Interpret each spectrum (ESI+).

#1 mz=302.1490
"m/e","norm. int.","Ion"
"99.044","5","C5H7O2+"
"114.055","6","C5H8NO2+ (C11H12N2O lost)"
"116.069","6","C5H10NO2+ (C11H10N2O lost)"
"130.064","12","C9H8N+ (C7H12N2O3 lost)"
"132.080","34","C9H10N+ (C7H10N2O3 lost)"
"142.064","9","C10H8N+ (C6H12N2O3 lost)"
"144.080","10","C10H10N+ (C6H10N2O3 lost)"
"145.048","6",""
"159.091","100","C10H11N2+ (C6H9NO3 lost)"
"160.092","8",""
"170.059","18","C11H8NO+ (C5H12N2O2 lost)"
"195.148","7",""
"202.106","8",""
"216.121","8",""
[M+H]+ of C16H19N3O3; probably trp-pro, NC(Cc1c[nH]c2ccccc12)C(=O)N1CCCC1C(=O)O or a near isomer. Elutes at 169 s.
Chance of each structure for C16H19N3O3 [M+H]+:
- trp-pro, NC(Cc1c[nH]c2ccccc12)C(=O)N1CCCC1C(=O)O, p=79%
- not listed, p=21%

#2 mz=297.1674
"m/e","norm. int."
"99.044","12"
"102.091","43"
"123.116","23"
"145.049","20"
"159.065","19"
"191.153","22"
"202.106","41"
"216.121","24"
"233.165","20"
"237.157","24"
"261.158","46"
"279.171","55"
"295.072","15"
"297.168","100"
No annotation. Elutes at 176 s.

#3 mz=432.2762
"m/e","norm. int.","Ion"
"89.059","68","C4H9O2+ (piece *CCOCCO)"
"133.085","100","C6H13O3+ (piece *CCOCCOCCO)"
"134.090","8",""
"177.110","34","C8H17O4+ (piece *CCOCCOCCOCCO)"
"221.136","6","C10H21O5+ (piece *CCOCCOCCOCCOCCO)"
"371.225","4","C16H35O9+ (piece *OCCOCCOCCOCCOCCOCCOCCOCCO)"
"415.251","17","C18H39O10+ (NH3 lost)"
"416.251","4","C17H38NO10+ (CH4 lost)"
"430.228","5",""
[M+NH4]+ of C18H38O10, probably Nonaethylene glycol, OCCOCCOCCOCCOCCOCCOCCOCCOCCO. Elutes at 177 s.
Chance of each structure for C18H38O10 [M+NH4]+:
- Nonaethylene glycol, OCCOCCOCCOCCOCCOCCOCCOCCOCCO, p=77%
- not listed, p=23%

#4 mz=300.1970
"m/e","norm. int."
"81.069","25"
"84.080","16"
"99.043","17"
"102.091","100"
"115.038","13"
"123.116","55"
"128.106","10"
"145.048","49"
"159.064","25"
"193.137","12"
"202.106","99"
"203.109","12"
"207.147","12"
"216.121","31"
Reads as magnesium adduct ion (MgC12H31NO4Na+). Elutes at 179 s.

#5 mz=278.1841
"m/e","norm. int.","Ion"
"81.069","11","C6H9+ (C9H15N3O2 lost)"
"99.044","13","C5H7O2+ (C10H17N3 lost)"
"103.053","8","C8H7+ (C7H17N3O2 lost)"
"120.080","100","C8H10N+ (C7H14N2O2 lost)"
"123.116","20","C9H15+ (C6H9N3O2 lost)"
"136.076","8","C8H10NO+ (C7H14N2O lost)"
"145.048","21",""
"156.101","11","C8H14NO2+ (C7H10N2 lost)"
"160.077","9","C10H10NO+ (C5H14N2O lost)"
"171.125","8",""
"178.087","16","C10H12NO2+ (C5H12N2 lost)"
"202.106","35",""
"216.122","9",""
"258.164","8",""
Tentative composition C15H24N3O2+. Elutes at 182 s.

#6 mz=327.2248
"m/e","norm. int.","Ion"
"123.089","5",""
"191.153","45","C12H19N2+ (C5H12O4 lost)"
"192.156","5",""
"219.148","17",""
"237.158","60","C13H21N2O2+ (C4H10O2 lost)"
"238.163","16",""
"239.172","5",""
"273.194","10","C17H25N2O+ (3 H2O lost)"
"291.205","76","C17H27N2O2+ (2 H2O lost)"
"292.208","13",""
"309.215","100","C17H29N2O3+ (H2O lost)"
"310.219","12",""
"325.160","5",""
"327.225","45","C17H31N2O4+ precursor"
C17H31N2O4+; most likely C17H30N2O4 as [M+H]+. No structure assigned. Elutes at 184 s.

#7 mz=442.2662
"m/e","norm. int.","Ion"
"72.081","4","C4H10N+"
"107.048","11","C7H7O+"
"149.059","4","C9H9O2+"
"205.132","17","C12H17N2O+"
"206.116","100","C12H16NO2+"
"207.119","16",""
"220.132","7","C13H18NO2+"
"223.142","4","C12H19N2O2+"
"276.205","14","C16H26N3O+ (C9H10O3 lost)"
"277.189","16","C16H25N2O2+ (C9H11NO2 lost)"
"294.216","10","C16H28N3O2+ (C9H8O2 lost)"
"425.241","9","C25H33N2O4+ (NH3 lost)"
"442.266","29","C25H36N3O4+ precursor"
C25H36N3O4+; most likely C25H35N3O4 as [M+H]+. No structure assigned. Elutes at 185 s.
Chance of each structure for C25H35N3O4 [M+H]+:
- NCCCCN(CCCNC(=O)CCc1ccc(O)cc1)C(=O)CCc1ccc(O)cc1 (in silico), p=11%
- O=C(CCc1ccc(O)cc1)NCCCCNCCCNC(=O)CCc1ccc(O)cc1 (in silico), p=5%
- not listed, p=84%

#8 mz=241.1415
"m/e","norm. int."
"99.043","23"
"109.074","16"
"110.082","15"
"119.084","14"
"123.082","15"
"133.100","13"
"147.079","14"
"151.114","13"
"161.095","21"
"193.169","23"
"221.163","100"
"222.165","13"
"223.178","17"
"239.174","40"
Tentative composition C13H21O4+. The call may need more than this one scan. Some main peaks are unassigned, so the spectrum may be mixed. Elutes at 190 s.

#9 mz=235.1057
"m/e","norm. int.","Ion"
"91.054","15","C7H7+ (C5H8N2O3 lost)"
"118.065","26","C8H8N+ (C4H7NO3 lost)"
"120.079","14","C8H10N+ (C4H5NO3 lost)"
"145.076","31","C9H9N2+ (C3H6O3 lost)"
"147.091","53","C9H11N2+ (C3H4O3 lost)"
"161.107","28","C10H13N2+ (C2H2O3 lost)"
"173.069","45","C10H9N2O+ (C2H6O2 lost)"
"189.101","27","C11H13N2O+ (CH2O2 lost)"
"191.080","100","C10H11N2O2+ (C2H4O lost)"
"192.084","18",""
"217.094","39","C12H13N2O2+ (H2O lost)"
"218.101","24",""
"221.165","16",""
"235.106","15","C12H15N2O3+ precursor"
[M+H]+ of C12H14N2O3; best candidate, uncertain: 4-(2-hydroxyethyl)-6,7-dimethyl-1H-quinoxaline-2,3-dione, Cc1cc2[nH]c(=O)c(=O)n(CCO)c2cc1C. Elutes at 191 s.
Chance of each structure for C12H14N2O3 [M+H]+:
- 4-(2-hydroxyethyl)-6,7-dimethyl-1H-quinoxaline-2,3-dione, Cc1cc2[nH]c(=O)c(=O)n(CCO)c2cc1C, p=53%
- not listed, p=47%

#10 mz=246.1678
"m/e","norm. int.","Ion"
"81.069","10","C6H9+ (C6H15NO4 lost)"
"95.085","16","C7H11+ (C5H13NO4 lost)"
"97.063","24","C6H9O+ (C6H15NO3 lost)"
"121.064","14","C8H9O+ (C4H15NO3 lost)"
"125.058","100","C7H9O2+ (C5H15NO2 lost)"
"141.069","9",""
"147.115","9","C11H15+ (CH9NO4 lost)"
"159.085","14",""
"165.126","26","C11H17O+ (CH7NO3 lost)"
"183.137","15","C11H19O2+ (CH5NO2 lost)"
"193.121","30","C12H17O2+ (2 H2O + NH3 lost)"
"198.113","18","C10H16NO3+ (C2H8O lost)"
"211.131","23","C12H19O3+ (H2O + NH3 lost)"
"227.152","12",""
C12H24NO4+; most likely C12H20O4 as [M+NH4]+. No structure assigned. A better scan would help confirm this. Elutes at 195 s.

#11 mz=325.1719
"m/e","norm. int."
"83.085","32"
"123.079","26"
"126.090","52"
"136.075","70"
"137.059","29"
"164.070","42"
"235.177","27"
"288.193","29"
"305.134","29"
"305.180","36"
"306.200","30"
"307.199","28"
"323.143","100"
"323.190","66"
Fragments with one fitting formula: 83.085 C6H11+. Elutes at 195 s.

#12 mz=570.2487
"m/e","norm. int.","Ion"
"249.110","100","C14H17O4+"
"250.113","16",""
C27H40NO12+; most likely C27H36O12 as [M+NH4]+. No structure assigned. Elutes at 197 s.
Chance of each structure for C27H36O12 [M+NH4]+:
- Lyoniside, COc1cc(C2c3c(cc(OC)c(O)c3OC)CC(CO)C2COC2OCC(O)C(O)C2O)cc(OC)c1O, p=30%
- not listed, p=70%

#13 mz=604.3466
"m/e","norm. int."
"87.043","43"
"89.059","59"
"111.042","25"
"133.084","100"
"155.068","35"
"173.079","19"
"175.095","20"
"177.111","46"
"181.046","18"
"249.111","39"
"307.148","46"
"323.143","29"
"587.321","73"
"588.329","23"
Neutral losses: NH3 to 587.321. Fragments with one fitting formula: 89.059 C4H9O2+, 87.043 C4H7O2+. Commonly read as 89.059 (polyethylene glycol unit), though other structures fit. Candidate ion formulas, none certain: C31H51NNaO9+ (score 0.14, explains 93%); C28H50N3O11+ (score 0.13, explains 97%). Elutes at 197 s.

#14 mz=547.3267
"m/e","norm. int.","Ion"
"87.044","10","C4H7O2+"
"89.059","85","C4H9O2+ (piece *CCOCCO)"
"133.085","100","C6H13O3+ (piece *CCOCCOCCO)"
"177.111","27","C8H17O4+ (piece *CCOCCOCCOCCO)"
"181.047","12","C9H9O4+"
"265.138","10",""
"267.153","29",""
"281.134","9",""
"283.150","10","C22H19+"
"285.127","34",""
"307.149","38",""
"530.312","11",""
"545.267","11",""
"547.332","72","C24H51O13+ precursor"
[M+H]+ of C24H50O13, probably dodecaethylene glycol, OCCOCCOCCOCCOCCOCCOCCOCCOCCOCCOCCOCCO. A better scan would help confirm this. Elutes at 198 s.
Chance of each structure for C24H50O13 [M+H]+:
- dodecaethylene glycol, OCCOCCOCCOCCOCCOCCOCCOCCOCCOCCOCCOCCO, p=77%
- OCCOCCOCCOCCOCCOCCCCOCCOCCOCCOCCOCCOO, p=4%
- not listed, p=19%

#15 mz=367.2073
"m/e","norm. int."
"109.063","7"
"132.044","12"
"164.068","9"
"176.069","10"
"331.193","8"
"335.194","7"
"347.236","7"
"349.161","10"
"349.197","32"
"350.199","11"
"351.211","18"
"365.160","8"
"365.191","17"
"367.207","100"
Neutral losses: H2O to 349.197. Candidate ion formulas, none certain: C15H31N2O8+ (score 0.39, explains 64%). Elutes at 199 s.

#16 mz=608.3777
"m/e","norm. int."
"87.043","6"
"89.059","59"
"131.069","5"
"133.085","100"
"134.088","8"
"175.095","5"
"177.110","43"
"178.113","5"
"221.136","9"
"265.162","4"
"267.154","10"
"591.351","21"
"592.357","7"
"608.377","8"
Neutral losses: NH3 to 591.351. Fragments with one fitting formula: 89.059 C4H9O2+, 87.043 C4H7O2+. Commonly read as 89.059 (polyethylene glycol unit), though other structures fit. Elutes at 203 s.

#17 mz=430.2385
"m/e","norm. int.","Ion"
"99.043","5","C5H7O2+"
"102.091","6","C5H12NO+"
"115.037","11","C5H7O3+ (piece *C(=O)CCC(=O)OC)"
"123.115","15","C9H15+"
"159.064","31","C7H11O4+ (piece *CCOC(=O)CCC(=O)OC)"
"216.121","100","C10H18NO4+"
"217.124","16",""
"242.136","6","C12H20NO4+ (C9H16O4 lost)"
"430.240","13","C21H36NO8+ precursor"
[M+H]+ of C21H35NO8, probably COC(=O)CCC(=O)OCCN1C(C)(C)CC(OC(=O)CCC(=O)OC)CC1(C)C. Elutes at 203 s.
Chance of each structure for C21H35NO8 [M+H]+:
- COC(=O)CCC(=O)OCCN1C(C)(C)CC(OC(=O)CCC(=O)OC)CC1(C)C, p=78%
- not listed, p=22%

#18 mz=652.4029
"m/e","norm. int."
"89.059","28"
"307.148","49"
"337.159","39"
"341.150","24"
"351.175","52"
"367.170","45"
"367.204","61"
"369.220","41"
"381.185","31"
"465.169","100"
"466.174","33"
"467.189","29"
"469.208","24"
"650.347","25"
Fragments with one fitting formula: 89.059 C4H9O2+. Commonly read as 89.059 (polyethylene glycol unit), though other structures fit. Elutes at 211 s.

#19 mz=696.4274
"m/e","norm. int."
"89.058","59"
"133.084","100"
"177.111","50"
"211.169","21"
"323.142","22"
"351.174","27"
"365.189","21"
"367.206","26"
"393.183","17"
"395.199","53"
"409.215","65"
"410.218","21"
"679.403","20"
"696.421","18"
Neutral losses: NH3 to 679.403. Fragments with one fitting formula: 89.058 C4H9O2+. Commonly read as 89.058 (polyethylene glycol unit), though other structures fit. Candidate ion formulas, none certain: C37H63NO9P+ (score 0.33, explains 96%). Elutes at 214 s.

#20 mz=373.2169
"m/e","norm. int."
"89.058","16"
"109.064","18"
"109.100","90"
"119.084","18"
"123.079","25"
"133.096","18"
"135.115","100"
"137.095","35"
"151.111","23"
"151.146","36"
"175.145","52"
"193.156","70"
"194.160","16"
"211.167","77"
Fragments with one fitting formula: 89.058 C4H9O2+. Commonly read as 89.058 (polyethylene glycol unit), though other structures fit. Candidate ion formulas, none certain: C18H33N2O4S+ (score 0.17, explains 89%). Elutes at 215 s.

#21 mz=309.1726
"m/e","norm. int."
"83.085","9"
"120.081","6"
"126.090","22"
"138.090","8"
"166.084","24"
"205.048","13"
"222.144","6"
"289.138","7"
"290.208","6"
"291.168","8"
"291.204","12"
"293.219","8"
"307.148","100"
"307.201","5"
Fragments with one fitting formula: 120.081 C8H10N+, 83.085 C6H11+. Elutes at 215 s.

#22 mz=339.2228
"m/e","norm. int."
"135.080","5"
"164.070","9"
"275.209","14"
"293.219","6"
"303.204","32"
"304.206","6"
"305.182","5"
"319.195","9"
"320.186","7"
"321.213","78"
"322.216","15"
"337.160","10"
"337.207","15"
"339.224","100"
Neutral losses: H2O to 321.213. Candidate ion formulas, none certain: C13H31N4O6+ (score 0.41, explains 81%). Elutes at 216 s.

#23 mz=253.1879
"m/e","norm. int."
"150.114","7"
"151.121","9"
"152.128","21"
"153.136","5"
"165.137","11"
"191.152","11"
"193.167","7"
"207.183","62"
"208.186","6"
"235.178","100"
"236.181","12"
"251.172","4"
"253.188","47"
Neutral losses: H2O to 235.178, CH2O2 to 207.183. Elutes at 218 s.

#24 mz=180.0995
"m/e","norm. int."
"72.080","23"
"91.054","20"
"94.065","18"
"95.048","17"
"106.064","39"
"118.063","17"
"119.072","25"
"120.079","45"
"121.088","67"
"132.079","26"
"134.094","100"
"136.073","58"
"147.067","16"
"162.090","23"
Neutral losses: CH2O2 to 134.094, C2H4O2 to 120.079. Fragments with one fitting formula: 72.080 C4H10N+. Candidate ion formulas, none certain: C8H15NNaO2+ (score 0.09, explains 93%). Elutes at 222 s.

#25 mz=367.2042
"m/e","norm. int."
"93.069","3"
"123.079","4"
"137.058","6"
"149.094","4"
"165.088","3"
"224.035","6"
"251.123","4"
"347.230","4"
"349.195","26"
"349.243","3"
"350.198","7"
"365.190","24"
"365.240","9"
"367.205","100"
Neutral losses: H2O to 349.195. Elutes at 225 s.

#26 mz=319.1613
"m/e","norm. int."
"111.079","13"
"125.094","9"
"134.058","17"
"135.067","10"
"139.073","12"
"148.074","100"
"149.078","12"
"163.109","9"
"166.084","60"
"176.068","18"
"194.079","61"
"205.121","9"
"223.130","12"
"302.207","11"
Candidate ion formulas, none certain: C12H23N4O6+ (score 0.29, explains 96%). Elutes at 228 s.

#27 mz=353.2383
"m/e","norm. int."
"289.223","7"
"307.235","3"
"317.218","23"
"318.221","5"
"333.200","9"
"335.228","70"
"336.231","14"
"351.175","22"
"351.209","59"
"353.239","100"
Neutral losses: H2O to 335.228, 2 H2O to 317.218, CH2O2 + H2O to 289.223. Elutes at 229 s.

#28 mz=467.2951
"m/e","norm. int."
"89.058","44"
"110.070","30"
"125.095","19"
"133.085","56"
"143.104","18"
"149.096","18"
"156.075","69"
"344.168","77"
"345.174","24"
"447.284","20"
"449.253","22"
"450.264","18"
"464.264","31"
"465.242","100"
Neutral losses: NH3 to 450.264, HF to 447.284. Fragments with one fitting formula: 89.058 C4H9O2+. Commonly read as 89.058 (polyethylene glycol unit), though other structures fit. Elutes at 229 s.

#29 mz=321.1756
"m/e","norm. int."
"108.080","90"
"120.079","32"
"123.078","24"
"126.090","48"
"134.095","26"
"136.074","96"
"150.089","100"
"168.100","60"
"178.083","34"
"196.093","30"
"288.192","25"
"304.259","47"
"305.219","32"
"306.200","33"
Candidate ion formulas, none certain: C12H25N4O6+ (score 0.12, explains 73%). Elutes at 238 s.

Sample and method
Species: Homo sapiens
Acquired on: impact
Study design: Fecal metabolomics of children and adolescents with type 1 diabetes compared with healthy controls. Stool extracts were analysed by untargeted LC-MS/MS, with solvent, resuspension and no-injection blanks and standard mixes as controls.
Clinical group: healthy
Extract: methanol-water (1:1)
Method: C18 reverse phase, positive ESI, Bruker Maxis Impact
Material: feces
Title: SEED Grants - - Fecal
Keywords: GNPS, SEED Grants, Metabolomics, Fecal
